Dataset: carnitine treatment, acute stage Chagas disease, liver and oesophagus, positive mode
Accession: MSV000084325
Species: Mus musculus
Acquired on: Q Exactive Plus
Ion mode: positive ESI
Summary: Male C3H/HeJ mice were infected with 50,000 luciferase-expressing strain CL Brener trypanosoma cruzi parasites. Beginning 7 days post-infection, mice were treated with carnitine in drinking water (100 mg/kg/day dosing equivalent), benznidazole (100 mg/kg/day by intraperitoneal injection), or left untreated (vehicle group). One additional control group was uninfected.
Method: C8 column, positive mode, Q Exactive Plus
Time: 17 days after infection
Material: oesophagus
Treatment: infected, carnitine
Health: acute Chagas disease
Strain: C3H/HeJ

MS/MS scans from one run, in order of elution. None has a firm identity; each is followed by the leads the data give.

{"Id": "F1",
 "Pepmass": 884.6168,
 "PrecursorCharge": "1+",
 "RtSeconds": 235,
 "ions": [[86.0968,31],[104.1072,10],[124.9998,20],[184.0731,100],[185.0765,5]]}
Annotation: Ion formula probably C50H88NNaO8P+. This ion alone may not settle the call. Estimated probability 0.80.
Peaks:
  86.0968 = C5H12N+
  104.1072 = C5H14NO+

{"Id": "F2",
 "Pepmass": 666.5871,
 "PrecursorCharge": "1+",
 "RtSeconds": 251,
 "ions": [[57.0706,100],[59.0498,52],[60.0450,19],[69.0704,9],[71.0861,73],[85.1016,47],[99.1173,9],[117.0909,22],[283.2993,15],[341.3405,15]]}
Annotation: Fragments with one fitting formula: 99.1173 C7H15+, 85.1016 C6H13+, 71.0861 C5H11+, 69.0704 C5H9+, 60.0450 C2H6NO+, 59.0498 C3H7O+, 57.0706 C4H9+.

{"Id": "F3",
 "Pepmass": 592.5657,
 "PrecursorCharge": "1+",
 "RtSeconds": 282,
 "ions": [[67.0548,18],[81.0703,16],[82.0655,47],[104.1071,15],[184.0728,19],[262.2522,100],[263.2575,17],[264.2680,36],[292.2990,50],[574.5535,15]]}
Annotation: Tentatively the lipid Cer 38:2;O2 (C38H73NO3, [M+H]+). Estimated probability 0.64.
Peaks:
  67.0548 = C5H7+
  81.0703 = C6H9+
  82.0655 = C5H8N+
  104.1071 = C5H14NO+
  262.2522 = C18H32N+
  264.2680 = C18H34N+
  292.2990 = C20H38N+

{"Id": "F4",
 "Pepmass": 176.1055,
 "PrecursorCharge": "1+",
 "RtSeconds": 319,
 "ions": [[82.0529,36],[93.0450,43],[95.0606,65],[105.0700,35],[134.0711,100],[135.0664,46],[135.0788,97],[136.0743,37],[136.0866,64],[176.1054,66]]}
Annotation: Fragments with one fitting formula: 136.0866 C7H10N3+, 134.0711 C7H8N3+, 105.0700 C8H9+.

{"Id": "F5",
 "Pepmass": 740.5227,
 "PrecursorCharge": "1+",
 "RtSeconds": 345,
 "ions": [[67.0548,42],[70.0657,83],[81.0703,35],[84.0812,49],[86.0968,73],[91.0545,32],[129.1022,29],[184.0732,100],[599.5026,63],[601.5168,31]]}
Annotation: Composition C41H75NO8P+; not identified further. Class: Glycerophospholipids. A better scan would help confirm this. Estimated probability 0.97.
Peaks:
  67.0548 = C5H7+
  70.0657 = C4H8N+
  81.0703 = C6H9+
  84.0812 = C5H10N+
  86.0968 = C5H12N+
  91.0545 = C7H7+
  184.0732 = C5H15NO4P+
  599.5026 = C39H67O4+
  601.5168 = C39H69O4+

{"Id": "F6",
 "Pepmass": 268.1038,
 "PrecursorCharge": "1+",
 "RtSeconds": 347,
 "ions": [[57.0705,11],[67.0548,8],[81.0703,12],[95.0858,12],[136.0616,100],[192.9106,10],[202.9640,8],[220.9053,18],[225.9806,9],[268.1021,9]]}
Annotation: Tentatively Adenosine, Nc1ncnc2c1ncn2C1OC(CO)C(O)C1O or a related isomer (C10H13N5O4, [M+H]+). Class: Purine nucleosides. Estimated probability 0.56.
Peaks:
  57.0705 = C4H9+
  67.0548 = C5H7+
  81.0703 = C6H9+
  95.0858 = C7H11+
  136.0616 = C5H6N5+
  268.1021 = precursor
Ranked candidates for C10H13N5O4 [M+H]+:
  10% Adenosine, Nc1ncnc2c1ncn2C1OC(CO)C(O)C1O
  4% 2-(hydroxymethyl)-5-(2-imino-1H-purin-9-yl)oxolane-3,4-diol, N=c1nc2c(c[nH]1)ncn2C1OC(CO)C(O)C1O
  86% not listed

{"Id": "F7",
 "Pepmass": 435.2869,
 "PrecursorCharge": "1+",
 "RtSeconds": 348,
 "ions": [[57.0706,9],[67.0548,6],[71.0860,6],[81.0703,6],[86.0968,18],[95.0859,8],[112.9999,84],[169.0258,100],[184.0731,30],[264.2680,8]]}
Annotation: Fragments with one fitting formula: 95.0859 C7H11+, 86.0968 C5H12N+, 81.0703 C6H9+, 71.0860 C5H11+, 67.0548 C5H7+, 57.0706 C4H9+.

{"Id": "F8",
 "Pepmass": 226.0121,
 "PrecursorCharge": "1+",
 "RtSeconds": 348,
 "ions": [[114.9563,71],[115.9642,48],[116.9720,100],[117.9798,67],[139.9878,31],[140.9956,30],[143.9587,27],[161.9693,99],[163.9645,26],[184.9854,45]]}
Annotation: Likely inorganic or metal-containing ion. Estimated probability 0.80.

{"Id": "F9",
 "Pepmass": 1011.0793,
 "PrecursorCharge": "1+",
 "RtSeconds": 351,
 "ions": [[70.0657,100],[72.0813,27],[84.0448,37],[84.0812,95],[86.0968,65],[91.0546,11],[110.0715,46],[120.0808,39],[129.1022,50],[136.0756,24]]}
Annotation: Fragments with one fitting formula: 120.0808 C8H10N+, 110.0715 C5H8N3+, 91.0546 C7H7+, 86.0968 C5H12N+, 84.0812 C5H10N+, 84.0448 C4H6NO+, 72.0813 C4H10N+, 70.0657 C4H8N+.

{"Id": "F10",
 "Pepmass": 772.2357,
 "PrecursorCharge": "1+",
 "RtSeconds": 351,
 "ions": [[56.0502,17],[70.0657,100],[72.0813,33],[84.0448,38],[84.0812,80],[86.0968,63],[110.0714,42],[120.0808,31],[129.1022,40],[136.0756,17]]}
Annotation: Fragments with one fitting formula: 120.0808 C8H10N+, 110.0714 C5H8N3+, 86.0968 C5H12N+, 84.0812 C5H10N+, 84.0448 C4H6NO+, 72.0813 C4H10N+, 70.0657 C4H8N+, 56.0502 C3H6N+.

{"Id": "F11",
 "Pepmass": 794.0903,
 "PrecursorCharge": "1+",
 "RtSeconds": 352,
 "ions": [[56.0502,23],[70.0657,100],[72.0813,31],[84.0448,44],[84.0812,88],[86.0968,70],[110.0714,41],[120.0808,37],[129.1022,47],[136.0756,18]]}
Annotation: Fragments with one fitting formula: 120.0808 C8H10N+, 110.0714 C5H8N3+, 86.0968 C5H12N+, 84.0812 C5H10N+, 84.0448 C4H6NO+, 72.0813 C4H10N+, 70.0657 C4H8N+, 56.0502 C3H6N+.

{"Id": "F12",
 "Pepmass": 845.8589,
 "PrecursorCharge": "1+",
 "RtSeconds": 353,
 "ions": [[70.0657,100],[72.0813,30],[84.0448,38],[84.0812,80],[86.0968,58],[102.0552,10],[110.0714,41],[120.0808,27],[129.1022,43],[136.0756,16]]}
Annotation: Fragments with one fitting formula: 120.0808 C8H10N+, 110.0714 C5H8N3+, 102.0552 C4H8NO2+, 86.0968 C5H12N+, 84.0812 C5H10N+, 84.0448 C4H6NO+, 72.0813 C4H10N+, 70.0657 C4H8N+.

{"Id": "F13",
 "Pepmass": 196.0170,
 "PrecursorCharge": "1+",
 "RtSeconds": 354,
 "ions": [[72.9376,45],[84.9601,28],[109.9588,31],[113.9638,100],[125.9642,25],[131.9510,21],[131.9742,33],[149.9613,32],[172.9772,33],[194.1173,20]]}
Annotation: Likely inorganic or metal-containing ion. Estimated probability 0.80.

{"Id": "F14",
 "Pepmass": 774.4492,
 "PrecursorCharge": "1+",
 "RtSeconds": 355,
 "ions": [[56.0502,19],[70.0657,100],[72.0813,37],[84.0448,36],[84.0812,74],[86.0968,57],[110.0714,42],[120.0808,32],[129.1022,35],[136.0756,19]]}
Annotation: Fragments with one fitting formula: 120.0808 C8H10N+, 110.0714 C5H8N3+, 86.0968 C5H12N+, 84.0812 C5H10N+, 84.0448 C4H6NO+, 72.0813 C4H10N+, 70.0657 C4H8N+, 56.0502 C3H6N+.

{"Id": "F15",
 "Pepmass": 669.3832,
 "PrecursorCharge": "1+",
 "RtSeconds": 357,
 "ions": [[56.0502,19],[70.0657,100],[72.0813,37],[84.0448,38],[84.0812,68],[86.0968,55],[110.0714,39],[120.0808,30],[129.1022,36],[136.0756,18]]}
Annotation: Fragments with one fitting formula: 120.0808 C8H10N+, 110.0714 C5H8N3+, 86.0968 C5H12N+, 84.0812 C5H10N+, 84.0448 C4H6NO+, 72.0813 C4H10N+, 70.0657 C4H8N+, 56.0502 C3H6N+.
